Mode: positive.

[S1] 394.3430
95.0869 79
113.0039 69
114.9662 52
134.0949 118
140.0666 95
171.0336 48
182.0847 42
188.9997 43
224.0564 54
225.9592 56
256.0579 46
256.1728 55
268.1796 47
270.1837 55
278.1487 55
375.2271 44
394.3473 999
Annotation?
Ion formula probably C28H44N+. This scan alone may not settle the call. RT = 9.7 min

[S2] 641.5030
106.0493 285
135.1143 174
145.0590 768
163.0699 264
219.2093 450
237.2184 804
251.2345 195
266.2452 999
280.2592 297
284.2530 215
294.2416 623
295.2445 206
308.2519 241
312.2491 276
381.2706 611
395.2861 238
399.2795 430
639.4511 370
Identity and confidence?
Ion C36H69N2O7+, likely [M+H]+ of C36H68N2O7; structure open. Class: Carboxylic acids and derivatives. Estimated probability 0.97. RT = 9.8 min.
Chance of each structure for C36H68N2O7 [M+H]+: CC(C)CCCCCCCCCCCC(=O)OC(CCCCCCCCCCC(C)C)CC(=O)NCC(=O)NC(CO)C(=O)O: 0.09; Topostin D (D640), CCCCCCCCCCCCCC(CC(=O)NCC(=O)NC(CO)C(=O)O)OC(=O)CCCCCCCCCCCC(C)C: 0.09; NAGlySer 15:0/16:0, CCCCCCCCCCCCCCC(=O)OC(CCCCCCCC)CCCCCCC(=O)NCC(=O)NC(CO)C(=O)O: 0.05; none of these: 0.77

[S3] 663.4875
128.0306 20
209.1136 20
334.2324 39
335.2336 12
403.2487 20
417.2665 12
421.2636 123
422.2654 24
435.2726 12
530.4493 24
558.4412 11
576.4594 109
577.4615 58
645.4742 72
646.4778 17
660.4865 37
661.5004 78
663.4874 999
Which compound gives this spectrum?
[M+Na]+ of C36H68N2O7; a weak lead is Topostin D (D640), CCCCCCCCCCCCCC(CC(=O)NCC(=O)NC(CO)C(=O)O)OC(=O)CCCCCCCCCCCC(C)C or something close to it. Class: Carboxylic acids and derivatives. Estimated probability 0.52. RT = 9.8 min.
Chance of each structure for C36H68N2O7 [M+Na]+: CC(C)CCCCCCCCCCCC(=O)OC(CCCCCCCCCCC(C)C)CC(=O)NCC(=O)NC(CO)C(=O)O: 0.30; Topostin D (D640), CCCCCCCCCCCCCC(CC(=O)NCC(=O)NC(CO)C(=O)O)OC(=O)CCCCCCCCCCCC(C)C: 0.11; NAGlySer 15:0/16:0, CCCCCCCCCCCCCCC(=O)OC(CCCCCCCC)CCCCCCC(=O)NCC(=O)NC(CO)C(=O)O: 0.04; CC(C)CCCCCCCCCCCC(CC(=O)NCC(=O)NC(CO)C(=O)O)OC(=O)CCCCCCCCCCC(C)C (in silico): 0.03; none of these: 0.52

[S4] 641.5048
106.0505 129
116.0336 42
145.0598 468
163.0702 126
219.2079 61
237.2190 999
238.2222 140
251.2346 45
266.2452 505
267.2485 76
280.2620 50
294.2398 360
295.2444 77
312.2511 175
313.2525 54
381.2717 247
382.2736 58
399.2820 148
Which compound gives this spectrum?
Ion C36H69N2O7+, likely [M+H]+ of C36H68N2O7; structure open. Class: Carboxylic acids and derivatives. Estimated probability 1.00. RT = 9.8 min.
Chance of each structure for C36H68N2O7 [M+H]+: Topostin D (D640), CCCCCCCCCCCCCC(CC(=O)NCC(=O)NC(CO)C(=O)O)OC(=O)CCCCCCCCCCCC(C)C: 0.21; CC(C)CCCCCCCCCCCC(=O)OC(CCCCCCCCCCC(C)C)CC(=O)NCC(=O)NC(CO)C(=O)O: 0.20; NAGlySer 15:0/16:0, CCCCCCCCCCCCCCC(=O)OC(CCCCCCCC)CCCCCCC(=O)NCC(=O)NC(CO)C(=O)O: 0.13; none of these: 0.46

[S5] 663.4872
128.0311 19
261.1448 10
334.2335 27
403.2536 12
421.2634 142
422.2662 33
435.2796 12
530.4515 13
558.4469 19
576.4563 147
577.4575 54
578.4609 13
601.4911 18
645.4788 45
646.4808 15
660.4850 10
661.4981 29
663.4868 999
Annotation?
Main product ions: 645.4788 C36H66N2NaO6+, 601.4911 C35H66N2NaO4+, 421.2634 C21H38N2NaO5+, 128.0311 C3H7NNaO3+. [M+Na]+ of C36H68N2O7; a weak lead is Topostin D (D640), CCCCCCCCCCCCCC(CC(=O)NCC(=O)NC(CO)C(=O)O)OC(=O)CCCCCCCCCCCC(C)C or something close to it. Class: Carboxylic acids and derivatives. Estimated probability 0.52. RT = 9.8 min.
Chance of each structure for C36H68N2O7 [M+Na]+: CC(C)CCCCCCCCCCCC(=O)OC(CCCCCCCCCCC(C)C)CC(=O)NCC(=O)NC(CO)C(=O)O: 0.30; Topostin D (D640), CCCCCCCCCCCCCC(CC(=O)NCC(=O)NC(CO)C(=O)O)OC(=O)CCCCCCCCCCCC(C)C: 0.11; NAGlySer 15:0/16:0, CCCCCCCCCCCCCCC(=O)OC(CCCCCCCC)CCCCCCC(=O)NCC(=O)NC(CO)C(=O)O: 0.04; CC(C)CCCCCCCCCCCC(CC(=O)NCC(=O)NC(CO)C(=O)O)OC(=O)CCCCCCCCCCC(C)C (in silico): 0.03; none of these: 0.52

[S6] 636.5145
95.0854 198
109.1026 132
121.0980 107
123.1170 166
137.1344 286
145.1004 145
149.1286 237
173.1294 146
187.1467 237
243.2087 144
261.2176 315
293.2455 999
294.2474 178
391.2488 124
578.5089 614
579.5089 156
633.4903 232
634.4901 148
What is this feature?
Peaks explained: 578.5089 C36H68NO4+, 293.2455 C19H33O2+, 261.2176 C18H29O+, 187.1467 C14H19+, 123.1170 C9H15+, 95.0854 C7H11+. Ion formula probably C38H70NO6+. Estimated probability 0.80. RT = 9.9 min

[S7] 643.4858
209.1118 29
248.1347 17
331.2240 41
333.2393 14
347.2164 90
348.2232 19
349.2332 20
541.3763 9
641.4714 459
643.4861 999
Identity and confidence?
Ranked ion formulas (unconfirmed): C35H67N2O8+ 0.09. RT = 10.0 min

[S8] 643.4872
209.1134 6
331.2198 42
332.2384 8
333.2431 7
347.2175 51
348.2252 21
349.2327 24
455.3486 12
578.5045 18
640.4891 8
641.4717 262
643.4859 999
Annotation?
Ranked ion formulas (unconfirmed): C35H67N2O8+ 0.09. RT = 10.0 min

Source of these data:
Source: Mus musculus
Mass spectrometer: impact
Run details: method: C18 RP-UHPLC, Bruker Maxis Impact, positive ESI; material: caecum tissue; health: healthy; extract: methanol-water (1:1)
Data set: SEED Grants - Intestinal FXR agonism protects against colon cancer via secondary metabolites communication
Keywords: SEED Grants, Mouse, GNPS, Metabolomics
Repository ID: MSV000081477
